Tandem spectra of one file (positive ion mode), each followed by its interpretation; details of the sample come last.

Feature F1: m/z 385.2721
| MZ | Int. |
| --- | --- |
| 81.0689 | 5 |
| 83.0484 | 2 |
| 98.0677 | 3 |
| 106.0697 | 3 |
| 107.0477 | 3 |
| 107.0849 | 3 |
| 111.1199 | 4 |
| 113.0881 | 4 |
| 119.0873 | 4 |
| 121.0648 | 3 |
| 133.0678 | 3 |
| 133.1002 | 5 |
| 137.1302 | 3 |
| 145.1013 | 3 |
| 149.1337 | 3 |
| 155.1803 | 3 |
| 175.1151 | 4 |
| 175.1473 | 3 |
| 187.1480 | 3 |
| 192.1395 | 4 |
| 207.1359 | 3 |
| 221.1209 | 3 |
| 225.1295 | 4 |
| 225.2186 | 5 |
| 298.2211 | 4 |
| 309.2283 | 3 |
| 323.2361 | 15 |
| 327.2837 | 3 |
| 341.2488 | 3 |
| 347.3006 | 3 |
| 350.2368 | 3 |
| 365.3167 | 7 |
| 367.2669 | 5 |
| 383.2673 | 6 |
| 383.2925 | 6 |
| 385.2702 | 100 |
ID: Fragments with one fitting formula: 145.1013 C11H13+, 133.1002 C10H13+, 121.0648 C8H9O+, 107.0849 C8H11+. Observed at 423 s.

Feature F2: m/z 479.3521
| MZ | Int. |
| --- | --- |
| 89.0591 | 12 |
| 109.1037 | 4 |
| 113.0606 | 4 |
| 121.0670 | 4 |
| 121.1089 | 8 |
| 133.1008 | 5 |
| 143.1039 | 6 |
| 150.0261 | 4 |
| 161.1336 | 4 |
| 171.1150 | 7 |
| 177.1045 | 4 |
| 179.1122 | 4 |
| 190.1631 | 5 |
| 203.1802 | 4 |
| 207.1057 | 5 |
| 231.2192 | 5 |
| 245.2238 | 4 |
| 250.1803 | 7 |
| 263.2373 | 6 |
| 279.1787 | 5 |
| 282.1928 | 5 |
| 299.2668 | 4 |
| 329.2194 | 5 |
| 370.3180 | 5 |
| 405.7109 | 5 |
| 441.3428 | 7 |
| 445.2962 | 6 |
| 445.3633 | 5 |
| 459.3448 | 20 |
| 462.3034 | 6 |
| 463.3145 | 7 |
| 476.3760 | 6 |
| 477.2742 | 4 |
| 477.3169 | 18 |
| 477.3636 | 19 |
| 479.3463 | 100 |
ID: Ion formula C30H48NaO3+; adduct and structure open. Another ion of the same compound would help confirm this. Observed at 428 s.

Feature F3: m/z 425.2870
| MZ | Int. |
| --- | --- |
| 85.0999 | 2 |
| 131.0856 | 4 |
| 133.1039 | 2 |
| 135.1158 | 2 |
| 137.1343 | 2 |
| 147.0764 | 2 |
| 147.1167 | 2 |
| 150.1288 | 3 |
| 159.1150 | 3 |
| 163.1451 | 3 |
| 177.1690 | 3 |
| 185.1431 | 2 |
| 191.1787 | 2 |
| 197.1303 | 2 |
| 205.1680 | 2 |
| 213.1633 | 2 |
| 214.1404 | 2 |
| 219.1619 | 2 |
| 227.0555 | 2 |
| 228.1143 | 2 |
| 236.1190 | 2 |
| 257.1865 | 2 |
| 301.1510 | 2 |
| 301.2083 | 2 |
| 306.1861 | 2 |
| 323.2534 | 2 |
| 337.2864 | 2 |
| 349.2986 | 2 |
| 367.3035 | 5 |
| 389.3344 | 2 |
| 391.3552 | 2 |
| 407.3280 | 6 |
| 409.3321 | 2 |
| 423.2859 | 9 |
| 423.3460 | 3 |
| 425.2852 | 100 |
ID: Fragments with one fitting formula: 147.1167 C11H15+, 147.0764 C5H11N2O3+, 131.0856 C10H11+. Observed at 429 s.

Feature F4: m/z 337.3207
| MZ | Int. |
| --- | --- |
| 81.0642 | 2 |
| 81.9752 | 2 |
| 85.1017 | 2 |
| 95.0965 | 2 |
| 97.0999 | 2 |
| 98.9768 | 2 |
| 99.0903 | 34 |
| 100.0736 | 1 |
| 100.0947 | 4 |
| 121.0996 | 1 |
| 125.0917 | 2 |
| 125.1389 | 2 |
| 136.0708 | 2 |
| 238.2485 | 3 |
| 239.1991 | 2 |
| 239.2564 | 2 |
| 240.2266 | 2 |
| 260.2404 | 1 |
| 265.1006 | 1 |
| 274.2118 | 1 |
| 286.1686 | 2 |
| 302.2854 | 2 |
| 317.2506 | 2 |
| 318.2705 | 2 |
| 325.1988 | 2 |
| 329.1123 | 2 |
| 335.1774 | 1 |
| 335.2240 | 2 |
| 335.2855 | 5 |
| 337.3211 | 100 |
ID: Best ion formula, uncertain: C21H41N2O+. A better scan would help confirm this. Observed at 430 s.

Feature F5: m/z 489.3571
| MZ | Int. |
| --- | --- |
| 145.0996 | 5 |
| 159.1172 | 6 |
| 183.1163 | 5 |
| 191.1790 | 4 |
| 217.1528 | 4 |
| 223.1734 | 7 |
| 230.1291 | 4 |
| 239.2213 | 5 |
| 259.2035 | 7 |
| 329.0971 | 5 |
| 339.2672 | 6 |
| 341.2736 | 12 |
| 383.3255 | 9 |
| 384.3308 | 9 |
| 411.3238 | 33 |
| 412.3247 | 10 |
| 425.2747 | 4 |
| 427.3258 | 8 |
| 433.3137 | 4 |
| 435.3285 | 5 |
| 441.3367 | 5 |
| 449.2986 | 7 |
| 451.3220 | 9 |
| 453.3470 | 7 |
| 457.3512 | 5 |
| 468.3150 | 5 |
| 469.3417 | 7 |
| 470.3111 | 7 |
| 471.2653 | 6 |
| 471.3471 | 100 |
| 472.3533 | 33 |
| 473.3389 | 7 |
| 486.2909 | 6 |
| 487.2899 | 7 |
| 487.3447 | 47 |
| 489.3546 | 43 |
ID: Ion C30H49O5+, likely [M+H]+ of C30H48O5; structure open. Estimated probability 0.80. Observed at 432 s.
Possible structures for C30H48O5 [M+H]+ (probability): CC(=O)OC1CCC2(C)C(O)(CC(=O)C3C4CCC(C(C)CCC(C)C(C)C)C4(C)CC4OC432)C1: 0.11; bayogenin, CC1(C)CCC2(C(=O)O)CCC3(C)C(=CCC4C5(C)CC(O)C(O)C(C)(CO)C5CCC43C)C2C1: 0.06; other: 0.83
Fragment ions: 489.3546 C30H49O5+ (precursor); 471.3471 C30H47O4+; 441.3367 C29H45O3+; 411.3238 C28H43O2+; 339.2672 C24H35O+; 191.1790 C14H23+; 183.1163 C14H15+; 159.1172 C12H15+

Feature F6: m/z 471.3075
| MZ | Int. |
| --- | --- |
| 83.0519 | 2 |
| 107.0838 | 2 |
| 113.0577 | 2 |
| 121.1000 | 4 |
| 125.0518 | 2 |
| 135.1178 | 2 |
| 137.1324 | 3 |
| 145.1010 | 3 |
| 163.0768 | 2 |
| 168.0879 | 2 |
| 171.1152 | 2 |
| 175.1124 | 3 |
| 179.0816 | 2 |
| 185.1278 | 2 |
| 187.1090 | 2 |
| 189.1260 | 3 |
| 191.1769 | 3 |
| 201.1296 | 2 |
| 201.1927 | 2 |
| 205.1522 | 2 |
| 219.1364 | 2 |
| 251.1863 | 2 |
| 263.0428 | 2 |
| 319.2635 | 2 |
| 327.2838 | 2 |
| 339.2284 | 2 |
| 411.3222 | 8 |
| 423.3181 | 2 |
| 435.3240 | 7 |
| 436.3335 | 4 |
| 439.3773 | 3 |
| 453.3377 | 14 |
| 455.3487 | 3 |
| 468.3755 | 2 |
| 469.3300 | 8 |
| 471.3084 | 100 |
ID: Fragments with one fitting formula: 145.1010 C11H13+, 137.1324 C10H17+. Observed at 435 s.

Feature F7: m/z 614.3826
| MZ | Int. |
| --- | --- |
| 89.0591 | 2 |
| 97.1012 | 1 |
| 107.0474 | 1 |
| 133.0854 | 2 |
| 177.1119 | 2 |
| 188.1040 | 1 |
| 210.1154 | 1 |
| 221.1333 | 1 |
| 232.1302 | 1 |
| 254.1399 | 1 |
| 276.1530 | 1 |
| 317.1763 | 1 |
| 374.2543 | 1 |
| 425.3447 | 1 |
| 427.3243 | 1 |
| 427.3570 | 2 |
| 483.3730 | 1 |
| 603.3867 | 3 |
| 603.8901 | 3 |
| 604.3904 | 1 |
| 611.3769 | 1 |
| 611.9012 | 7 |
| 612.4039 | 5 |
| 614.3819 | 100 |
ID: Fragments with one fitting formula: 97.1012 C7H13+, 89.0591 C4H9O2+. Observed at 457 s.

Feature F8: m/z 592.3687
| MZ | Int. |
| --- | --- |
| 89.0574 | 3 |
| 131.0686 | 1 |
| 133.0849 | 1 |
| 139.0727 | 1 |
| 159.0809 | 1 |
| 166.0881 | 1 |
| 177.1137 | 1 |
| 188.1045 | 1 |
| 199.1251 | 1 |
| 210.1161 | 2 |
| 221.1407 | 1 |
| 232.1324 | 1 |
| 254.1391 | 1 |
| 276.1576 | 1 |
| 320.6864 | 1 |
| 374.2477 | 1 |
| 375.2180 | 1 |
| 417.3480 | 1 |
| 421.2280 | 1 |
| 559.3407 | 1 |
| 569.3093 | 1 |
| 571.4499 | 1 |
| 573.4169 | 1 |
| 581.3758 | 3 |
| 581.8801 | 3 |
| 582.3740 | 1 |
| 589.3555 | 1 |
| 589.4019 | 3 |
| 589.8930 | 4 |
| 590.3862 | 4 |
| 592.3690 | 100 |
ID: Best ion formula, uncertain: C29H54NO11+. The call may need more than this one scan. Observed at 458 s.
